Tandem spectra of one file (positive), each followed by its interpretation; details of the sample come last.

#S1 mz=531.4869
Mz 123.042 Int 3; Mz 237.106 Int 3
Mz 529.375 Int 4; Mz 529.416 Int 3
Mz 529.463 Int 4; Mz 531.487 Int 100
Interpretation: Ion formula C32H64N2NaO2+; adduct and structure open. This ion alone may not settle the call. Observed at 11.2 min.

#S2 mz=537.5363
Mz 281.297 Int 12 (C18H37N2+); Mz 282.279 Int 100 (C18H36NO+)
Mz 283.282 Int 20; Mz 299.305 Int 23 (C18H39N2O+)
Mz 300.306 Int 4; Mz 537.541 Int 3 (C34H69N2O2+ (precursor))
Interpretation: [M+H]+ of C34H68N2O2; a weak lead is N-[2-(hexadecanoylamino)ethyl]hexadecanamide, CCCCCCCCCCCCCCCC(=O)NCCNC(=O)CCCCCCCCCCCCCCC or something close to it. Likely class: Fatty Acyls. Observed at 12.0 min.
Chance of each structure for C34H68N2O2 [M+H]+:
- N-[2-(hexadecanoylamino)ethyl]hexadecanamide, CCCCCCCCCCCCCCCC(=O)NCCNC(=O)CCCCCCCCCCCCCCC 0.68
- not listed 0.32

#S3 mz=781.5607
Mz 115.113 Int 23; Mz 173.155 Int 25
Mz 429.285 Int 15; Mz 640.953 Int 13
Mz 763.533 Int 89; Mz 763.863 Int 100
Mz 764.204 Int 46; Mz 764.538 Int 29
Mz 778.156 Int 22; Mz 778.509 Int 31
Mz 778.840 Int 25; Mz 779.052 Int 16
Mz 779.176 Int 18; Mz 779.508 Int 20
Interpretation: Small ions: 173.155 C10H21O2+, 115.113 C7H15O+. No formula scored well. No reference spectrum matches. Observed at 11.7 min.

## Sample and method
Sample origin: Homo sapiens
Acquired on: maXis
Preparation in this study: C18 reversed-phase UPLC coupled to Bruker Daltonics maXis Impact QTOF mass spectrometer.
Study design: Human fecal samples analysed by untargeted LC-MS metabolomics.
Material: feces
Method: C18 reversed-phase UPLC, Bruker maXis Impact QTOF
Dataset: ONR - Human- QTOF
Accession: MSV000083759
